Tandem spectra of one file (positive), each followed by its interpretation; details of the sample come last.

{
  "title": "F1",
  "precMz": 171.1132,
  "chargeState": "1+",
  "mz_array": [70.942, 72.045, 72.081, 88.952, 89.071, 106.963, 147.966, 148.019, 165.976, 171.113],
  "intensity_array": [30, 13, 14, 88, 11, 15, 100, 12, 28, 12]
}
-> Tentative composition C8H15N2O2+. Much of the strong signal is not assigned to this ion. It comes off at 0.6 min.

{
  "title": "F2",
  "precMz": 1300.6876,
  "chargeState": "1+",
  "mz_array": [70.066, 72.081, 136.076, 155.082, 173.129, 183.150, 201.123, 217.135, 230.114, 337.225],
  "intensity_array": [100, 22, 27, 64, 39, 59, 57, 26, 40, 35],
  "label": ["C4H8N+", "C4H10N+", "C8H10NO+", "C7H11N2O2+", "C8H17N2O2+", "C10H19N2O+", "C9H17N2O3+", "", "C9H16N3O4+", "C17H29N4O3+"]
}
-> Tentative composition C64H94N13O16+. It comes off at 7.1 min.

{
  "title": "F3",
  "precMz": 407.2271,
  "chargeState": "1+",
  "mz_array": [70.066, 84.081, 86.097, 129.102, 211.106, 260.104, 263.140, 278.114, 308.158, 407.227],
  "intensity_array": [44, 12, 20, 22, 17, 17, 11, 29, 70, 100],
  "label": ["C4H8N+", "C5H10N+", "C5H12N+", "C6H13N2O+", "C8H16N2NaO3+", "", "", "C13H19NaO5+•", "C13H23N3NaO4+", "C18H32N4NaO5+ precursor"]
}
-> Ion C18H32N4NaO5+, likely [M+Na]+ of C18H32N4O5; structure open. It comes off at 4.2 min.

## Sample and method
Source given for the study: 818|Bacteroides thetaiotaomicron
Acquired on: Q Exactive
Treatment: Fries extract
Extract: C18 SPE, methanol-water (1:1)
Method: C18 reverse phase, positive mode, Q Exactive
Time: 0 h
Medium: PSB
Data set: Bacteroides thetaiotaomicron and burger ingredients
